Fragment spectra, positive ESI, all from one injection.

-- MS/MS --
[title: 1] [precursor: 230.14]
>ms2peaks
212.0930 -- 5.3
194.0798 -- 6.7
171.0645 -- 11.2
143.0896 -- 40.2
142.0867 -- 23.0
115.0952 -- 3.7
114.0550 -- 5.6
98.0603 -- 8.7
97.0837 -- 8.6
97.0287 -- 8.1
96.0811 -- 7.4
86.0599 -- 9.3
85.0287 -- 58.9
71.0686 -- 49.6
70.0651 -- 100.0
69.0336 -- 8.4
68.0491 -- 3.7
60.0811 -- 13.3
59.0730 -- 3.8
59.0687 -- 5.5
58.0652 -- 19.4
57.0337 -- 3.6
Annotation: Low-mass fragments fit 142.0867 C7H12NO2+, 114.0550 C5H8NO2+, 98.0603 C5H8NO+, 97.0287 C5H5O2+, 96.0811 C6H10N+, 86.0599 C4H8NO+, 85.0287 C4H5O2+, 70.0651 C4H8N+, 69.0336 C4H5O+, 60.0811 C3H10N+, 58.0652 C3H8N+. Commonly read as 85.0287 (the acylcarnitine marker), 70.0651 (proline immonium), though other structures fit. Elutes at 508 s.

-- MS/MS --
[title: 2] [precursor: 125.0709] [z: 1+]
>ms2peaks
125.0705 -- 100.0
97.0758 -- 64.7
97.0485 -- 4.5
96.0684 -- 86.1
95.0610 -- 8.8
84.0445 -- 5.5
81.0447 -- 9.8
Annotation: Low-mass fragments fit 97.0758 C5H9N2+, 84.0445 C4H6NO+, 81.0447 C4H5N2+. Elutes at 505 s.

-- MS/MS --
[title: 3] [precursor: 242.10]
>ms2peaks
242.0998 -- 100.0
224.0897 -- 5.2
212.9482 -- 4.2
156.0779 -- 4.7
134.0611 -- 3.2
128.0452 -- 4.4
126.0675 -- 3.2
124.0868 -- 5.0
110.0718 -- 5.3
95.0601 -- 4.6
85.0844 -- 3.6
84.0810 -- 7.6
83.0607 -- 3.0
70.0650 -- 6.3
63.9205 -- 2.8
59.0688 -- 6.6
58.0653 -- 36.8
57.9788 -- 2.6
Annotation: Low-mass fragments fit 124.0868 C6H10N3+, 95.0601 C5H7N2+, 84.0810 C5H10N+, 83.0607 C4H7N2+, 70.0650 C4H8N+, 58.0653 C3H8N+. Commonly read as 84.0810 (lysine or pipecolate immonium), 70.0650 (proline immonium), though other structures fit. Elutes at 504 s.

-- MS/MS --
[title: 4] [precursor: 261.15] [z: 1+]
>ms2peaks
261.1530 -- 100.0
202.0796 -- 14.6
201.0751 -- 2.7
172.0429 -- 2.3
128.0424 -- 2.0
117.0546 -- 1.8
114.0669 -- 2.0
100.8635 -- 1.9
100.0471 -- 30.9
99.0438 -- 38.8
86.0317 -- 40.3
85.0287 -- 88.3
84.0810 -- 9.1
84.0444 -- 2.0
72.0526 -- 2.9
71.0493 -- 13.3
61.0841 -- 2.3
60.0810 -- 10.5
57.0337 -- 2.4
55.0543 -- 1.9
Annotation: Low-mass fragments fit 99.0438 C5H7O2+, 85.0287 C4H5O2+, 71.0493 C4H7O+, 60.0810 C3H10N+. Commonly read as 85.0287 (the acylcarnitine marker), though other structures fit. Elutes at 507 s.

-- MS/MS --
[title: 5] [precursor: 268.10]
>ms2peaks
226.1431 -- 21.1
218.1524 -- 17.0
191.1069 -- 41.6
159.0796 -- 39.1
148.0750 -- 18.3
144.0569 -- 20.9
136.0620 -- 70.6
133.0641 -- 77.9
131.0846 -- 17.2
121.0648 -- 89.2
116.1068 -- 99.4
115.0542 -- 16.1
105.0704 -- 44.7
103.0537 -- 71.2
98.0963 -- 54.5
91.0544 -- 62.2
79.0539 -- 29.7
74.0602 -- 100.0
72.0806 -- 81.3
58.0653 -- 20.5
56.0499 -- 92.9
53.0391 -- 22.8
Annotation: Low-mass fragments fit 121.0648 C8H9O+, 116.1068 C6H14NO+, 115.0542 C9H7+, 98.0963 C6H12N+, 91.0544 C7H7+, 79.0539 C6H7+, 74.0602 C3H8NO+, 72.0806 C4H10N+, 58.0653 C3H8N+, 56.0499 C3H6N+. Commonly read as 91.0544 (benzyl or tropylium), though other structures fit. Elutes at 502 s.

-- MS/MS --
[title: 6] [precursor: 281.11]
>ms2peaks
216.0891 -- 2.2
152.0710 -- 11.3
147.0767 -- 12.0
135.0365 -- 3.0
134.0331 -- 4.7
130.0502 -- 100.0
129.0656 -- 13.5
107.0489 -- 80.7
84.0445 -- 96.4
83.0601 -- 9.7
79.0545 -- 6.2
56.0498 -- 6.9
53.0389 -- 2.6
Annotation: Low-mass fragments fit 152.0710 C8H10NO2+, 147.0767 C5H11N2O3+, 130.0502 C5H8NO3+, 129.0656 C5H9N2O2+, 107.0489 C7H7O+, 84.0445 C4H6NO+, 83.0601 C4H7N2+, 79.0545 C6H7+, 56.0498 C3H6N+. Commonly read as 84.0445 (glutamate or glutamine fragment), though other structures fit. Elutes at 502 s.

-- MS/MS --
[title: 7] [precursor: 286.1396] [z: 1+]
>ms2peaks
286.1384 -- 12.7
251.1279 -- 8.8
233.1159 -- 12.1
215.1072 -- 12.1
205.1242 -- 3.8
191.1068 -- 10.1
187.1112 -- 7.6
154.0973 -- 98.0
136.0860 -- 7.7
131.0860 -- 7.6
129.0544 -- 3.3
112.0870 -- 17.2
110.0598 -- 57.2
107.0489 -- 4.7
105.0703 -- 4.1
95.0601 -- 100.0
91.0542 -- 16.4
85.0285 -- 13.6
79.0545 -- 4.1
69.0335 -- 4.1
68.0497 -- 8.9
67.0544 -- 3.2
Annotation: Low-mass fragments fit 154.0973 C7H12N3O+, 112.0870 C5H10N3+, 110.0598 C6H8NO+, 95.0601 C5H7N2+, 91.0542 C7H7+, 85.0285 C4H5O2+, 68.0497 C4H6N+. Commonly read as 91.0542 (benzyl or tropylium), though other structures fit. Elutes at 502 s.

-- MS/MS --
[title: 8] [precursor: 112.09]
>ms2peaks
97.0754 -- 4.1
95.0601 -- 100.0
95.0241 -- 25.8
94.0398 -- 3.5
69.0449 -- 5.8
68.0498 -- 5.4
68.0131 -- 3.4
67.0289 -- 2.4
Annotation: Unknown. Elutes at 507 s.

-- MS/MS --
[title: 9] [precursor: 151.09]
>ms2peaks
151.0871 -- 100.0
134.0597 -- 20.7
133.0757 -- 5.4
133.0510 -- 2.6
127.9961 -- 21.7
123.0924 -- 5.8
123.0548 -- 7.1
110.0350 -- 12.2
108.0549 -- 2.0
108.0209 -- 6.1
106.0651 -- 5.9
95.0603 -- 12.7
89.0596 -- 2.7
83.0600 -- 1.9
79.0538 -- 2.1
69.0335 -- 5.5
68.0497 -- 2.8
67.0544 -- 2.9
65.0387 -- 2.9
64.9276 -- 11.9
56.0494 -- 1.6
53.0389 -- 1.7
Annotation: No confident match or formula. Elutes at 506 s.

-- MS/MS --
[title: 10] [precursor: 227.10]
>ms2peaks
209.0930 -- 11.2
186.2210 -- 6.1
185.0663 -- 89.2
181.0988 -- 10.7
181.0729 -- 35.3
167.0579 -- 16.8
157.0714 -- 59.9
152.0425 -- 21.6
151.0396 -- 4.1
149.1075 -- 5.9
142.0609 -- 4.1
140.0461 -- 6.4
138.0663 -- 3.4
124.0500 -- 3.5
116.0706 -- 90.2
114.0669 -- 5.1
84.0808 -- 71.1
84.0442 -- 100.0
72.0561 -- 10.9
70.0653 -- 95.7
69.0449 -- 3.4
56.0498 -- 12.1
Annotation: Low-mass fragments fit 116.0706 C5H10NO2+, 84.0808 C5H10N+, 84.0442 C4H6NO+, 70.0653 C4H8N+, 56.0498 C3H6N+. Commonly read as 84.0808 (lysine or pipecolate immonium), 84.0442 (glutamate or glutamine fragment), 70.0653 (proline immonium), though other structures fit. Elutes at 507 s.

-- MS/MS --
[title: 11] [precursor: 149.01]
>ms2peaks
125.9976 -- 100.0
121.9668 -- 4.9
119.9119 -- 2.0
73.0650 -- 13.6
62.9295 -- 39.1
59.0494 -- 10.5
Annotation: Not annotated. Elutes at 501 s.

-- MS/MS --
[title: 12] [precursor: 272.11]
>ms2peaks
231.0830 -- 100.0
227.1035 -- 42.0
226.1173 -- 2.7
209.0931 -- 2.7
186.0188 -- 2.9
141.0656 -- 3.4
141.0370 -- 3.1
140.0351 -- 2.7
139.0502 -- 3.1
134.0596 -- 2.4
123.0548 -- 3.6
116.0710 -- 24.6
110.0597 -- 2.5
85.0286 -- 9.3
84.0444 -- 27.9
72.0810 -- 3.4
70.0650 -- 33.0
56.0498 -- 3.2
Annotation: Low-mass fragments fit 116.0710 C5H10NO2+, 85.0286 C4H5O2+, 84.0444 C4H6NO+, 70.0650 C4H8N+. Commonly read as 84.0444 (glutamate or glutamine fragment), 70.0650 (proline immonium), though other structures fit. Elutes at 503 s.

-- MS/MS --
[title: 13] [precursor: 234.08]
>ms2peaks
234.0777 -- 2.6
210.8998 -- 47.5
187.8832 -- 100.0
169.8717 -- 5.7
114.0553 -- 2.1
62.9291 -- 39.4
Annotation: Likely inorganic or metal-containing ion. Elutes at 504 s.

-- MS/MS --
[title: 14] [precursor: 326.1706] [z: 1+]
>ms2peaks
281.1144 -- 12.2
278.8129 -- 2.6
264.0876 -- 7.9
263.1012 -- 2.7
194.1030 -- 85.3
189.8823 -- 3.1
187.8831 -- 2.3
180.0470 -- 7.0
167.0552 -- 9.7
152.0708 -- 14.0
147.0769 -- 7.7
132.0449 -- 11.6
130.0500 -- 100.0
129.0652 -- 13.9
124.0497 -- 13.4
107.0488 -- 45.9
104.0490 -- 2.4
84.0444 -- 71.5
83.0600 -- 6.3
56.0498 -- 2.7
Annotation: Low-mass fragments fit 152.0708 C8H10NO2+, 147.0769 C5H11N2O3+, 130.0500 C5H8NO3+, 107.0488 C7H7O+, 84.0444 C4H6NO+, 83.0600 C4H7N2+. Commonly read as 84.0444 (glutamate or glutamine fragment), though other structures fit. Elutes at 507 s.

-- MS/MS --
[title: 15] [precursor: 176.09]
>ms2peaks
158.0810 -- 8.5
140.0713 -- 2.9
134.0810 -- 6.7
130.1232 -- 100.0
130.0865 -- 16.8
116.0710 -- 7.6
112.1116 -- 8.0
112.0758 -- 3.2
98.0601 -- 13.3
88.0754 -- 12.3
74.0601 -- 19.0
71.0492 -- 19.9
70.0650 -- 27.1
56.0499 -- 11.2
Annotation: Low-mass fragments fit 158.0810 C7H12NO3+, 134.0810 C5H12NO3+, 98.0601 C5H8NO+, 88.0754 C4H10NO+, 74.0601 C3H8NO+, 71.0492 C4H7O+, 70.0650 C4H8N+. Commonly read as 70.0650 (proline immonium), though other structures fit. Elutes at 502 s.

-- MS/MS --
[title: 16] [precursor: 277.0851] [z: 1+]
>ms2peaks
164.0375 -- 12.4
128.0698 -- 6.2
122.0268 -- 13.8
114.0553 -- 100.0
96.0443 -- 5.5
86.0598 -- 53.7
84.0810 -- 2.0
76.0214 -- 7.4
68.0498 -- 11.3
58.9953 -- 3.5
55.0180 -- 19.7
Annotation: Low-mass fragments fit 114.0553 C5H8NO2+, 96.0443 C5H6NO+, 86.0598 C4H8NO+, 68.0498 C4H6N+, 55.0180 C3H3O+. Elutes at 508 s.

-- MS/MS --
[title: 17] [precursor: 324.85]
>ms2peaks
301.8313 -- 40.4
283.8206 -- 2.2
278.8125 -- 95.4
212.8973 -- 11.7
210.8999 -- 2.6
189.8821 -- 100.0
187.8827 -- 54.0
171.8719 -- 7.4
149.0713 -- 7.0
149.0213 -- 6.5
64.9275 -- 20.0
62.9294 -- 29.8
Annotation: Likely inorganic or metal-containing ion. Elutes at 506 s.

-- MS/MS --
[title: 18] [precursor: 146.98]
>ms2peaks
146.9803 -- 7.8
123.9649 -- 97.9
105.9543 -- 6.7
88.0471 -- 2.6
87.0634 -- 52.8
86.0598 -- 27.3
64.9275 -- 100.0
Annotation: Likely inorganic or metal-containing ion. Elutes at 508 s.

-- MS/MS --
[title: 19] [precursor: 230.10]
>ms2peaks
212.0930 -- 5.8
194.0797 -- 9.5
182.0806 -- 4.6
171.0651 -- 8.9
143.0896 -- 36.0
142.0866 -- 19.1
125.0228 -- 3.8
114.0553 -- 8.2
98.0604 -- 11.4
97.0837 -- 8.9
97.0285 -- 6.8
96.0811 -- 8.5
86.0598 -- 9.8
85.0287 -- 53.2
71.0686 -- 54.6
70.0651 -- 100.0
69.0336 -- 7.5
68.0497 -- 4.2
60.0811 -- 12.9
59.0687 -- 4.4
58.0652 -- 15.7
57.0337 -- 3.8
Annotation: Low-mass fragments fit 86.0598 C4H8NO+, 70.0651 C4H8N+, 60.0811 C3H10N+, 58.0652 C3H8N+. Commonly read as 70.0651 (proline immonium), though other structures fit. Elutes at 507 s.

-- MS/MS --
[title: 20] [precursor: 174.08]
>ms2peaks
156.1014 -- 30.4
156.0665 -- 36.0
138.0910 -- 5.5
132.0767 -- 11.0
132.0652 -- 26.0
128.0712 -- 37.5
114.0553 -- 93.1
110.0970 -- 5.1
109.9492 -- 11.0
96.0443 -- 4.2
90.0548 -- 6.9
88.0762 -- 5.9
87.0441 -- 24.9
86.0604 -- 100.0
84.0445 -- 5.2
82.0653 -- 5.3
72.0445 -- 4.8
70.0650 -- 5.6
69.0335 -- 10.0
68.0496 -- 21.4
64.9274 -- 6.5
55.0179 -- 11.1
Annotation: Low-mass fragments fit 82.0653 C5H8N+, 70.0650 C4H8N+, 68.0496 C4H6N+. Elutes at 504 s.

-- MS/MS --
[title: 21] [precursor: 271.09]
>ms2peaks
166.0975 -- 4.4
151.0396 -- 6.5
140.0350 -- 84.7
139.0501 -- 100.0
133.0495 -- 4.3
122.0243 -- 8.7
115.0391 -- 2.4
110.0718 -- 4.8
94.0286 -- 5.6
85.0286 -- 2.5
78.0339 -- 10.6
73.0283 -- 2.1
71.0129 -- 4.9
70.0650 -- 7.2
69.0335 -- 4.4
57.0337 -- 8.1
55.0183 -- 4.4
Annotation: Low-mass fragments fit 94.0286 C5H4NO+, 78.0339 C5H4N+, 70.0650 C4H8N+, 57.0337 C3H5O+. Elutes at 505 s.

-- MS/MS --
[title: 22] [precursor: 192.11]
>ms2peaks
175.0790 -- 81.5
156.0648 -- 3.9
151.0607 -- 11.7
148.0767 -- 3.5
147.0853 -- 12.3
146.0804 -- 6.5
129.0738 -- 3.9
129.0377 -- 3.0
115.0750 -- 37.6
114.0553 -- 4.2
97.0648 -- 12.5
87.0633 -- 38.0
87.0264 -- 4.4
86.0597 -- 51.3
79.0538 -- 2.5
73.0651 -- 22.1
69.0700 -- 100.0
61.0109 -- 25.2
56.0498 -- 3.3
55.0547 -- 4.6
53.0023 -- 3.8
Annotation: Low-mass fragments fit 115.0750 C6H11O2+, 97.0648 C6H9O+, 86.0597 C4H8NO+, 73.0651 C4H9O+, 69.0700 C5H9+. Elutes at 507 s.

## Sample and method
Source: Homo sapiens
Instrument: Q Exactive
Study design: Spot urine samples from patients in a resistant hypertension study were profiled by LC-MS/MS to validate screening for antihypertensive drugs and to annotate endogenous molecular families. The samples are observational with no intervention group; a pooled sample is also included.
Run details: material: urine; method: pHILIC, Q Exactive, positive mode MS/MS; extract: chloroform/methanol/water (1:3:1); smoking: ExSmoker; clinical group: resistant hypertension patients
Project: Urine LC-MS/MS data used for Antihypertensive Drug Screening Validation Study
